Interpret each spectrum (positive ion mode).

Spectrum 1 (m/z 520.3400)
184.0730 (100, C5H15NO4P+), 185.0763 (41), 337.2734 (41, C21H37O3+), 186.0774 (31), 86.0960 (16, C5H12N+), 95.0850 (13, C7H11+), 81.0695 (13, C6H9+), 124.9992 (9, C2H6O4P+), 109.1011 (8, C8H13+), 93.0696 (7, C7H9+), 312.2078 (4), 97.1003 (4, C7H13+), 325.8407 (4), 450.9847 (4), 121.1021 (4), 135.1162 (4), 79.0541 (4)
-> Likely the lipid LPC 18:2 (C26H50NO7P, [M+H]+). (p = 0.78). Retention time: 11.5 min.

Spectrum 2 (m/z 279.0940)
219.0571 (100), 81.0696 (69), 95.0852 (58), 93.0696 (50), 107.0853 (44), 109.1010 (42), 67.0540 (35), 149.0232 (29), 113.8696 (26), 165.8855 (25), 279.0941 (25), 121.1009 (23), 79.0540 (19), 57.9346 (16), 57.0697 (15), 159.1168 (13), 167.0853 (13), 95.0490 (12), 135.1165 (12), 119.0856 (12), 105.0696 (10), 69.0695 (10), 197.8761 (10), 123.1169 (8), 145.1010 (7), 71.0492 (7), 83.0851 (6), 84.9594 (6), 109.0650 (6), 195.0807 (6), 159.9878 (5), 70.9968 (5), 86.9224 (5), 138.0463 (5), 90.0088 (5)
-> Composition C18H16OP+; not identified further. Retention time: 11.5 min.

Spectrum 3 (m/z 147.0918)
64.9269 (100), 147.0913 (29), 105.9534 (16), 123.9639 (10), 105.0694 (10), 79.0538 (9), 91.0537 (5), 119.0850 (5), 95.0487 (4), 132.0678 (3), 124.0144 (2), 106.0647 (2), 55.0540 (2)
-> Best ion formula, uncertain: C9H11N2+. The call may need more than this one scan. Some main peaks are unassigned, so the spectrum may be mixed. Retention time: 11.5 min.

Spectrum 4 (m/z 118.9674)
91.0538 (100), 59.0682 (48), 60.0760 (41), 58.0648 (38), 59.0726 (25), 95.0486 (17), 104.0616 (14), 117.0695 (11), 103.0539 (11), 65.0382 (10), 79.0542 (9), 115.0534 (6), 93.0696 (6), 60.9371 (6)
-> Unknown. Retention time: 11.5 min.

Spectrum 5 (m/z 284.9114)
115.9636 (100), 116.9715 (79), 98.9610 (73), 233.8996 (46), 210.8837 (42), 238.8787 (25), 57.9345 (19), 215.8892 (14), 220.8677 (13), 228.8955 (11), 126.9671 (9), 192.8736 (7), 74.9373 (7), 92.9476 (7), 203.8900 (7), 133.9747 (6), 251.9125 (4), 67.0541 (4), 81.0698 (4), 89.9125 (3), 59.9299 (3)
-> Reads as inorganic or metal-containing ion. (p = 0.80). Retention time: 11.6 min.

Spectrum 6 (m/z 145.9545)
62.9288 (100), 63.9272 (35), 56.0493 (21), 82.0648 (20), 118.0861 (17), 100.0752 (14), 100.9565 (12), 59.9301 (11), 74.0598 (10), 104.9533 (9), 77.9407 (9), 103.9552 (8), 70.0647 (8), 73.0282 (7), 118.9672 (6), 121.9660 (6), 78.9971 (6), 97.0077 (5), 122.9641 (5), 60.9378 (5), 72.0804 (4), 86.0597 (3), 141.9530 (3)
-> Reads as inorganic or metal-containing ion. This scan alone may not settle the call. (p = 0.78). Retention time: 11.6 min.

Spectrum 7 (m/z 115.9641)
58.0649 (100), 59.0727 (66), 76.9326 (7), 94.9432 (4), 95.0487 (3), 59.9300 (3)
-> Probably not a sample metabolite as such: nickel adduct ion, NiC2H4NO+. This scan alone may not settle the call. (p = 0.85). Retention time: 11.6 min.

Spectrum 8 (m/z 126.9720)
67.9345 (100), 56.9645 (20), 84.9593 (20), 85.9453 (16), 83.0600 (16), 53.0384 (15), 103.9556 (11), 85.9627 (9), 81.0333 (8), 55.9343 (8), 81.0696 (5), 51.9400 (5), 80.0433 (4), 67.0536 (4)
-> Reads as inorganic or metal-containing ion. (p = 0.80). Retention time: 11.6 min.

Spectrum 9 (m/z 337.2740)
131.0487 (100, C9H7O+), 165.0907 (75, C10H13O2+), 161.0593 (73), 177.0907 (72, C11H13O2+), 149.0593 (49, C9H9O2+), 135.0437 (48, C8H7O2+), 81.0696 (35, C6H9+), 151.0750 (33, C9H11O2+), 67.0538 (30, C5H7+), 95.0850 (27, C7H11+), 189.0904 (23), 69.0695 (17, C5H9+), 173.0602 (15), 79.0539 (14, C6H7+), 103.0542 (13, C8H7+), 261.0918 (12), 150.0676 (11, C9H10O2+•), 93.0693 (10, C7H9+), 146.0723 (9), 147.0431 (8), 121.0645 (8, C8H9O+), 105.0686 (8, C8H9+), 83.0846 (7, C6H11+), 289.0854 (7), 185.0598 (7), 292.1135 (7), 119.0855 (7, C9H11+), 86.1079 (6), 84.8701 (6), 308.9036 (5)
-> C21H37O3+; most likely C21H36O3 as [M+H]+. No structure assigned. (p = 0.76). Retention time: 11.6 min.

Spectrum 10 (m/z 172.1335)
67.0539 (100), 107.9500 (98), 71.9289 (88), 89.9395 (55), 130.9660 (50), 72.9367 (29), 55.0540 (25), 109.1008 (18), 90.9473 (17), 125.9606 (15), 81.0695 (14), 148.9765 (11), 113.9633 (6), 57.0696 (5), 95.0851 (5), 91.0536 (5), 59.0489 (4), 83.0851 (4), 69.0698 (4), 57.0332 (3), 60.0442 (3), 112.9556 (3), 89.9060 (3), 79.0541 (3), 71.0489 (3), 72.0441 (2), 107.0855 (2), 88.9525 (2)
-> Composition C9H18NO2+; not identified further. This scan alone may not settle the call. Some main peaks are unassigned, so the spectrum may be mixed. Retention time: 11.6 min.

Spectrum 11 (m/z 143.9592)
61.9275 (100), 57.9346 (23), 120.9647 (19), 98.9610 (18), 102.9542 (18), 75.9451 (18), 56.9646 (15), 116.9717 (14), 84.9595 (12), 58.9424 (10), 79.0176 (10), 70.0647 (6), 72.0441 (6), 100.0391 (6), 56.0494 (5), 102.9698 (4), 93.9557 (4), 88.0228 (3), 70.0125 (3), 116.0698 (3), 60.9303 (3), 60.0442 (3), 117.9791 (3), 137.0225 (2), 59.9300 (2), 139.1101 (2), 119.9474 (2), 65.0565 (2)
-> Reads as inorganic or metal-containing ion. (p = 0.80). Retention time: 11.7 min.

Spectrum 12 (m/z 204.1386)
204.1383 (100, C13H18NO+ precursor), 189.1147 (42, C12H15NO+•), 188.1067 (19, C12H14NO+), 106.0730 (8), 105.0694 (7, C8H9+), 96.0885 (6), 95.0851 (6, C7H11+), 174.0915 (6, C11H12NO+), 148.1199 (6), 81.0695 (5, C6H9+), 93.0699 (4, C7H9+), 82.0728 (4), 108.0886 (4), 109.1008 (4, C8H13+), 120.0806 (4, C8H10N+), 67.0541 (4, C5H7+), 134.1053 (4), 119.0849 (4, C9H11+), 110.1044 (4), 120.0892 (3), 116.9514 (3), 94.0727 (3), 107.0854 (3, C8H11+), 92.0576 (3), 57.0696 (2, C4H9+), 71.9398 (2), 122.1039 (2), 84.9594 (2), 91.0539 (2, C7H7+), 68.0574 (2), 59.9300 (2), 198.0512 (2), 132.0620 (2), 133.1008 (1)
-> C13H18NO+; most likely C13H17NO as [M+H]+. No structure assigned. (p = 0.71). Retention time: 11.7 min.

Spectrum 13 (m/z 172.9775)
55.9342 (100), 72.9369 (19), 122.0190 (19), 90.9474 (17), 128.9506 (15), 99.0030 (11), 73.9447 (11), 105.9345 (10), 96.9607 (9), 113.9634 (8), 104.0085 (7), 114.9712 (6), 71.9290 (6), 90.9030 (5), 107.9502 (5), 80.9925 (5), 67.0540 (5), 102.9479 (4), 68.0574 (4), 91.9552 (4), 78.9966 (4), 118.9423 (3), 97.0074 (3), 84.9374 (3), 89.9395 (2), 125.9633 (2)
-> Reads as inorganic or metal-containing ion. (p = 0.80). Retention time: 11.7 min.

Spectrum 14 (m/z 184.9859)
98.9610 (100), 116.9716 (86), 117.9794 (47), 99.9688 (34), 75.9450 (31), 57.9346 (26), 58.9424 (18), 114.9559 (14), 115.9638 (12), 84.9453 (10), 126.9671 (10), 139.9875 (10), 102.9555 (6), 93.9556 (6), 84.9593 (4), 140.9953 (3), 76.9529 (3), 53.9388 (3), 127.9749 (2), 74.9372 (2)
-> Reads as inorganic or metal-containing ion. (p = 0.80). Retention time: 11.7 min.

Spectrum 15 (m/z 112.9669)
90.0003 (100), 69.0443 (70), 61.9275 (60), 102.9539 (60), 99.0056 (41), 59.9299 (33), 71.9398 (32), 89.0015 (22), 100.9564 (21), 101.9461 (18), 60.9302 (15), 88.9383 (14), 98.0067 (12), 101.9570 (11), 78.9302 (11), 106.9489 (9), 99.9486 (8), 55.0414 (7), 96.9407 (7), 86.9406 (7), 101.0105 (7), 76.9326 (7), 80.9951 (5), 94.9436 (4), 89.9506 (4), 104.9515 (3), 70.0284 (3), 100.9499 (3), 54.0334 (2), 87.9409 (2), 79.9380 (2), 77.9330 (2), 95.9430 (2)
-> Reads as inorganic or metal-containing ion. (p = 0.80). Retention time: 11.7 min.

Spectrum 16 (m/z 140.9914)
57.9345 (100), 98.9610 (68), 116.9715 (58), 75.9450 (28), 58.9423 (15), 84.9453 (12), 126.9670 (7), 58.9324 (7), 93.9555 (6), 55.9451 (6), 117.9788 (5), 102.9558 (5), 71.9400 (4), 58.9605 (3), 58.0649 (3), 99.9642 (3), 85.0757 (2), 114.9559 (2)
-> Reads as inorganic or metal-containing ion. (p = 0.80). Retention time: 11.7 min.

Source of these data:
Species: Piper nigrum
Preparation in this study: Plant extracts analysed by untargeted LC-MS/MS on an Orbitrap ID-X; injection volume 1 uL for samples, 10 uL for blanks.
Sample metadata: method: Orbitrap ID-X, LC-MS/MS
Title: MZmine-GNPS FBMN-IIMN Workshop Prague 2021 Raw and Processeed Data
